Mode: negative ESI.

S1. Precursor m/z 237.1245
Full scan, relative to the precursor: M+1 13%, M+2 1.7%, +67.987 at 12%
{66.0359, 3},
{95.0129, 3},
{128.0726, 5} [C6H10NO2- loss of C6H7NO],
{129.0761, 5},
{147.0911, 3},
{193.9062, 4},
{195.1135, 100} [C10H15N2O2- loss of C2H2O],
{196.1165, 4},
{237.1283, 5}
Call: Ion C12H17N2O3-, likely [M-H]- of C12H18N2O3; structure open. A better scan would help confirm this. tR 4.4 min. Energy setting: 15.

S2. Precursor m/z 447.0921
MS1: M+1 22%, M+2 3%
{113.0240, 18} [C5H5O3-],
{119.0503, 20} [C8H7O-],
{151.0042, 37},
{165.0216, 5},
{177.0182, 12} [C9H5O4-],
{271.0604, 100} [C15H11O5- loss of C6H8O6],
{272.0646, 28},
{385.0942, 10} [C20H17O8- loss of CH2O3],
{401.1817, 7},
{447.0931, 24} [C21H19O11- precursor]
Call: Ion C21H19O11-, likely [M-H]- of C21H20O11; structure open. tR 4.2 min. Energy setting: 15.
Chance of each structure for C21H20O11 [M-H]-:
  O=C1CC(c2ccc(O)cc2)Oc2cc(OC3OC(C(=O)O)C(O)C(O)C3O)cc(O)c21: 43%
  Naringenin 4'-O-glucuronide, O=C1CC(c2ccc(OC3OC(C(=O)O)C(O)C(O)C3O)cc2)Oc2cc(O)cc(O)c21: 9%
  not listed: 48%

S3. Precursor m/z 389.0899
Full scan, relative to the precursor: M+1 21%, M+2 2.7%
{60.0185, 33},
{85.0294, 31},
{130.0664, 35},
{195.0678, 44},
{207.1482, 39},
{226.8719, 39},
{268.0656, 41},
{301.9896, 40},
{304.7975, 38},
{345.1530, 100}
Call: Unassigned. tR 4.5 min. Energy setting: 15.

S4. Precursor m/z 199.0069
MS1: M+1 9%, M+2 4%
{119.0501, 100} [C8H7O- loss of SO3],
{120.0527, 11},
{121.0658, 40},
{121.0885, 4},
{122.0730, 4}
Call: Tentative composition C8H7O4S-. Another ion of the same compound would help confirm this. tR 3.9 min. Energy setting: 15.

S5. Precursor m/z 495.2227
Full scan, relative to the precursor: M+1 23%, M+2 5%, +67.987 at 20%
{113.0246, 4} [C5H5O3-],
{319.1912, 100} [C19H27O4- loss of C6H8O6],
{320.1949, 22},
{495.2230, 10} [C25H35O10- precursor]
Call: Ion C25H35O10-, likely [M-H]- of C25H36O10; structure open. tR 4.6 min. Energy setting: 15.

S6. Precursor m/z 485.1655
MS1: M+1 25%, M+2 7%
{113.0246, 58} [C5H5O3-],
{167.0353, 95} [C8H7O4-],
{180.0413, 41},
{218.0933, 41},
{233.1187, 79} [C14H17O3-],
{235.0978, 100} [C13H15O4-],
{250.1201, 60},
{265.1445, 43} [C15H21O4-],
{309.1339, 83} [C16H21O6- loss of C6H8O6],
{485.1658, 98} [C22H29O12- precursor]
Call: Ion C22H29O12-, likely [M-H]- of C22H30O12; structure open. tR 4.3 min. Energy setting: 15.

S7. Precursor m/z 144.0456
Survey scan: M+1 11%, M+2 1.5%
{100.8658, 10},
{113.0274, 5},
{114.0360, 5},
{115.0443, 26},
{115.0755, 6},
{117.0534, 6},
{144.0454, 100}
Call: Ion C9H6NO-, likely [M-H]- of C9H7NO; structure open. tR 3.8 min. Energy setting: 15.
Chance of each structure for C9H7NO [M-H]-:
  Indole-4-carboxaldehyde, O=Cc1cccc2[nH]ccc12: 16%
  Indole-3-carboxaldehyde, O=Cc1c[nH]c2ccccc12: 8%
  OC=c1ccc2c(c1)N=CC=2: 6%
  not listed: 70%

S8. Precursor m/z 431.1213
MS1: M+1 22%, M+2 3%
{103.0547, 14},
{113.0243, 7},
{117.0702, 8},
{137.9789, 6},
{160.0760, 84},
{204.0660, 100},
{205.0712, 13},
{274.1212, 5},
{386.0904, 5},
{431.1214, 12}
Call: Tentative formulas, best first: C20H23N4O3S2- (score 0.09, explains 97%). tR 4.0 min. Energy setting: 15.

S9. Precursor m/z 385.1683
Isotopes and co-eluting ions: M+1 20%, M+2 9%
{85.0292, 1},
{96.9603, 28} [HO4S-],
{284.7414, 1},
{324.9024, 1},
{378.1418, 1},
{385.1687, 100} [C19H29O6S- precursor]
Call: Tentative composition C19H29O6S-. A better scan would help confirm this. tR 3.8 min. Energy setting: 15.
Chance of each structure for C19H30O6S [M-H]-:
  CC12CCC(OS(=O)(=O)O)CC1=CCC1C2CCC2(C)C(O)C(O)CC12: 8%
  11-beta-Hydroxyandrosterone-3-sulfate, CC12CC(O)C3C(CCC4CC(OS(=O)(=O)O)CCC43C)C1CCC2=O: 7%
  not listed: 85%

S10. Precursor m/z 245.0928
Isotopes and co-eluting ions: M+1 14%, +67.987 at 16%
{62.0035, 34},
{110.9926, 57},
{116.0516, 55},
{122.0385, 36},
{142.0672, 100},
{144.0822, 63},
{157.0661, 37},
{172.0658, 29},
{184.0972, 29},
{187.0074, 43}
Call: Tentative composition C13H13N2O3-. tR 3.9 min. Energy setting: 15.

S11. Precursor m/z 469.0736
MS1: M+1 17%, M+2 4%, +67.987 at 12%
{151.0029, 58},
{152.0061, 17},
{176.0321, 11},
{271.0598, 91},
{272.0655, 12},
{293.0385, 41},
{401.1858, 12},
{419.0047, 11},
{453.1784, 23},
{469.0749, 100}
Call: Ion C21H18NaO11-, likely [M+Na-2H]- of C21H20O11; structure open. Another ion of the same compound would help confirm this. tR 4.2 min. Energy setting: 15.

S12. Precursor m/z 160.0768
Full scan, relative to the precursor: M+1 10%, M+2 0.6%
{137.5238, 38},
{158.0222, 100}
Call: Tentative composition C10H10NO-. A better scan would help confirm this. Much of the strong signal is not assigned to this ion. tR 4.0 min. Energy setting: 15.

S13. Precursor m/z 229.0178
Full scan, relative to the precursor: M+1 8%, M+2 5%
{108.1289, 5},
{134.0367, 100},
{135.0393, 17},
{140.1433, 6},
{149.0611, 14} [C9H9O2- loss of SO3],
{150.0619, 5},
{169.9177, 6},
{170.1913, 17},
{192.0513, 8},
{215.0632, 6}
Call: Ion C9H9O5S-, likely [M-H]- of C9H10O5S; structure open. A better scan would help confirm this. tR 3.9 min. Energy setting: 15.
Chance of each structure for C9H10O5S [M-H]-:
  CC=Cc1cc(O)cc(OS(=O)(=O)O)c1 (in silico): 13%
  not listed: 87%

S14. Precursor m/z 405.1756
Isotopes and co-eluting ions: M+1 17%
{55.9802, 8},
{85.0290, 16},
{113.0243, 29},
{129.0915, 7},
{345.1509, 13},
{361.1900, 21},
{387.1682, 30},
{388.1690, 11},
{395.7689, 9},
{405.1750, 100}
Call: Tentative composition C18H29O10-. tR 4.7 min. Energy setting: 15.

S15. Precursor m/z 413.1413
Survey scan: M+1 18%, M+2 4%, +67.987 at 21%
{113.0234, 6},
{187.0047, 3},
{209.0795, 4} [C9H14NaO4-],
{345.1548, 100},
{346.1578, 25},
{349.2314, 4}
Call: Ion C17H26NaO10-, likely [M-H+HCOONa]- of C16H26O8; structure open. Another ion of the same compound would help confirm this. tR 4.2 min. Energy setting: 15.

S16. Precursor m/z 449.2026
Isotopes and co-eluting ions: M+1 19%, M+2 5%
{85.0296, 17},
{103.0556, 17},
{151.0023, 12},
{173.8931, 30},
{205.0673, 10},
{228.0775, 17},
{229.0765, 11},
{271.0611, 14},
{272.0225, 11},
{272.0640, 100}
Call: Not annotated. tR 4.0 min. Energy setting: 15.

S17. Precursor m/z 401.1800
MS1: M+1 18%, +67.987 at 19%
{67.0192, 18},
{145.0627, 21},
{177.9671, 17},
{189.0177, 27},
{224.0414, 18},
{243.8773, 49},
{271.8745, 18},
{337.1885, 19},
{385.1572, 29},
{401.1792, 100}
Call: Tentative composition C19H29O9-. Another ion of the same compound would help confirm this. Much of the strong signal is not assigned to this ion. tR 4.2 min. Energy setting: 15.

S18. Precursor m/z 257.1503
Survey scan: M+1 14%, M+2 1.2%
{109.0406, 39} [C5H5N2O- loss of C7H16O3],
{127.0533, 47},
{128.1076, 100} [C7H14NO- loss of C5H7NO3],
{145.0606, 27} [C5H9N2O3- loss of C7H12O],
{154.1223, 17},
{169.0810, 11},
{179.0739, 14},
{195.1495, 94} [C11H19N2O- loss of CH2O3],
{196.1506, 13},
{257.1484, 17} [C12H21N2O4- precursor]
Call: [M-H]- of C12H22N2O4; best candidate, uncertain: Gln-C7:0, CCCCCCC(=O)NC(CCC(N)=O)C(=O)O. Likely class: Carboxylic acids and derivatives. A better scan would help confirm this. tR 3.7 min. Energy setting: 15.
Chance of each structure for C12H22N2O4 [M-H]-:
  Gln-C7:0, CCCCCCC(=O)NC(CCC(N)=O)C(=O)O: 70%
  4-methylhexanoylglutamine, CCC(C)CCC(=O)NC(CCC(N)=O)C(=O)O: 5%
  not listed: 25%

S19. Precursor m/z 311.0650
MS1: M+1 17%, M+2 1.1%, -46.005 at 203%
{116.0500, 12} [C8H6N- loss of C6H6NNaO5],
{122.0366, 32},
{137.0600, 100} [C8H9O2- loss of C6H3N2NaO3],
{142.0667, 75} [C10H8N- loss of C4H4NNaO5],
{147.0457, 13} [C9H7O2- loss of C5H5N2NaO3],
{170.0605, 20} [C11H8NO- loss of C3H4NNaO4],
{197.0720, 28} [C12H9N2O- loss of C2H3NaO4],
{199.0912, 22},
{221.0715, 22},
{243.0784, 12} [C13H11N2O3- loss of CHNaO2]
Call: Tentative composition C14H12N2NaO5-. Another ion of the same compound would help confirm this. tR 3.8 min. Energy setting: 15.

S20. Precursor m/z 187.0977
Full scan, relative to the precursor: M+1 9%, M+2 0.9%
{74.8915, 13},
{97.0652, 35} [C6H9O- loss of C3H6O3],
{104.0835, 14},
{107.0511, 82} [C7H7O- loss of C2H8O3],
{123.0810, 100} [C8H11O- loss of CH2O2 + H2O],
{125.0989, 53},
{127.1027, 12},
{143.1091, 13} [C8H15O2- loss of CO2],
{187.0968, 19} [C9H15O4- precursor],
{187.1015, 11}
Call: Ion C9H15O4-, likely [M-H]- of C9H16O4; structure open. Likely class: Fatty Acyls. tR 4.3 min. Energy setting: 15.
Chance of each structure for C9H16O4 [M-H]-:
  Azelaic acid, O=C(O)CCCCCCCC(=O)O: 17%
  not listed: 83%

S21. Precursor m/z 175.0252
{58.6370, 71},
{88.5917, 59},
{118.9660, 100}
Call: Tentative composition C6H7O6-. A better scan would help confirm this. Much of the strong signal is not assigned to this ion. The spectrum may be mixed. tR 4.1 min. Energy setting: 15.

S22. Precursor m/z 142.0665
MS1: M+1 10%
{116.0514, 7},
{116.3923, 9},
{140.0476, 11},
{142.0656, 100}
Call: The ion is C10H8N-. A better scan would help confirm this. tR 3.8 min. Energy setting: 15.

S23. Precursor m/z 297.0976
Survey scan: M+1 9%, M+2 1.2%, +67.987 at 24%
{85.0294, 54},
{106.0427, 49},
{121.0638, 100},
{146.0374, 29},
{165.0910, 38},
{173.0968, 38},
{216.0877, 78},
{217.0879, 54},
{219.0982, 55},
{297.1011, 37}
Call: Tentative composition C12H16F3O5-. Another ion of the same compound would help confirm this. tR 4.5 min. Energy setting: 15.

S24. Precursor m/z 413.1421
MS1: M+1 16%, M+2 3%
{113.0249, 7} [C5H5O3-],
{345.1549, 100},
{346.1591, 21},
{347.1596, 4},
{367.1390, 4} [C16H24NaO8- loss of CH2O2]
Call: Ion C17H26NaO10-, likely [M-H+HCOONa]- of C16H26O8; structure open. Another ion of the same compound would help confirm this. tR 4.7 min. Energy setting: 15.

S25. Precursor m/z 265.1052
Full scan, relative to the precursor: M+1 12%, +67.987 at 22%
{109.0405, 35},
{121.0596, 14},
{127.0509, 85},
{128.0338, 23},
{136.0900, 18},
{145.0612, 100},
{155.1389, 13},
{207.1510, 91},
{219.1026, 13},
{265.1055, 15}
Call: Tentative composition C12H18NaO5-. Another ion of the same compound would help confirm this. Much of the strong signal is not assigned to this ion. tR 4.5 min. Energy setting: 15.

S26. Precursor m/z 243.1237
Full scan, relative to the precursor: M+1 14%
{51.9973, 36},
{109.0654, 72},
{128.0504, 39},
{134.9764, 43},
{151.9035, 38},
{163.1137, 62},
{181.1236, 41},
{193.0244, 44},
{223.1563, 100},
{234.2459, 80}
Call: Tentative composition C12H19O5-. Much of the strong signal is not assigned to this ion. tR 4.5 min. Energy setting: 15.

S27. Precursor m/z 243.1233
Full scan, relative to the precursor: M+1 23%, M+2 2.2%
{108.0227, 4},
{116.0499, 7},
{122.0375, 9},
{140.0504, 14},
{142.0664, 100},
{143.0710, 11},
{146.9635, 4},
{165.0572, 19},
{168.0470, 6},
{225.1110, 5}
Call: The ion is C12H19O5-. A better scan would help confirm this. Much of the strong signal is not assigned to this ion. tR 3.7 min. Energy setting: 15.

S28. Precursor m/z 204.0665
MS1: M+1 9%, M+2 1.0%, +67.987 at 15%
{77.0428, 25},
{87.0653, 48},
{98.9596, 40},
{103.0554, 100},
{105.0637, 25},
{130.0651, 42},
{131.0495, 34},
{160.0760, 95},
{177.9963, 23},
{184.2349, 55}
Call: Tentative composition C11H10NO3-. Much of the strong signal is not assigned to this ion. tR 4.0 min. Energy setting: 15.

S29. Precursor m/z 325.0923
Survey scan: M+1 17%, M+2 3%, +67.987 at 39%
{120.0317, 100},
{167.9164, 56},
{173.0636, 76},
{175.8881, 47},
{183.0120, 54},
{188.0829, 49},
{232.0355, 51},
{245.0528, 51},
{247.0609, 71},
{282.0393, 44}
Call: Tentative composition C15H17O8-. Much of the strong signal is not assigned to this ion. tR 3.9 min. Energy setting: 15.

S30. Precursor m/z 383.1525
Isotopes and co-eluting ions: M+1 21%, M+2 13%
{85.0286, 3} [C4H5O2-],
{96.9604, 47} [HO4S-],
{98.9570, 3},
{113.0242, 2} [C5H5O3-],
{207.0997, 3},
{225.8688, 2},
{259.1793, 2},
{327.1298, 2} [C16H23O5S- loss of C3H4O],
{337.2020, 2},
{383.1527, 100} [C19H27O6S- precursor]
Call: Ion C19H27O6S-, likely [M-H]- of C19H28O6S; structure open. Likely class: Steroids and steroid derivatives. A better scan would help confirm this. tR 4.7 min. Energy setting: 15.
Chance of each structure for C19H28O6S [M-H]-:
  3beta-sulfooxy-16alpha-hydroxy-androst-5-en-17-one, CC12CCC3C(CC=C4CC(OS(=O)(=O)O)CCC43C)C1CC(O)C2=O: 18%
  CC12CCC3C(C(O)C=C4CC(OS(=O)(=O)O)CCC43C)C1CCC2=O: 5%
  11-ketoetiocholanolone sulfate, CC12CC(=O)C3C(CCC4CC(OS(=O)(=O)O)CCC43C)C1CCC2=O: 4%
  19-hydroxy-17-oxoandrost-5-en-3-yl sulfuric acid, CC12CCC3C(CC=C4CC(OS(=O)(=O)O)CCC43CO)C1CCC2=O: 4%
  CC12CCC3C(CC=C4CC(O)(OS(=O)(=O)O)CCC43C)C1CCC2=O: 3%
  not listed: 66%

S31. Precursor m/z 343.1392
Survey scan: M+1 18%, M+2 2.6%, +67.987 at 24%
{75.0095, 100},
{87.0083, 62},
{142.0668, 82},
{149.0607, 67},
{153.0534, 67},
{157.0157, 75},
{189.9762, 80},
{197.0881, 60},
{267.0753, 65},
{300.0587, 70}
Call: Tentative composition C16H23O8-. A better scan would help confirm this. Much of the strong signal is not assigned to this ion. tR 3.8 min. Energy setting: 15.

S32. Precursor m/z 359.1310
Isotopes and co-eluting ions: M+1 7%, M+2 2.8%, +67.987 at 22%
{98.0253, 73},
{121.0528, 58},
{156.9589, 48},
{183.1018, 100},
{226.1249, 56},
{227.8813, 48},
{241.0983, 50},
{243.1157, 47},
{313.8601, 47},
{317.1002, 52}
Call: Tentative composition C16H23O9-. A better scan would help confirm this. Much of the strong signal is not assigned to this ion. tR 4.1 min. Energy setting: 15.

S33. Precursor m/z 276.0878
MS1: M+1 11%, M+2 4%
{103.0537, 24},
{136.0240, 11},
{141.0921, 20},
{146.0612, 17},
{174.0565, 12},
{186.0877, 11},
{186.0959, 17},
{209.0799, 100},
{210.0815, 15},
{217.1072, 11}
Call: Tentative composition C14H14NO5-. A better scan would help confirm this. tR 4.3 min. Energy setting: 15.

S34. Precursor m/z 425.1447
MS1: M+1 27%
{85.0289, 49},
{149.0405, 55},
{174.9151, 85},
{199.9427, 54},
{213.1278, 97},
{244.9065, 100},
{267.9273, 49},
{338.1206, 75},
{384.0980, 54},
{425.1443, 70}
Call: Tentative composition C20H25O10-. A better scan would help confirm this. Much of the strong signal is not assigned to this ion. tR 4.1 min. Energy setting: 15.

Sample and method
Mass spectrometer: Waters SYNAPT G2-S
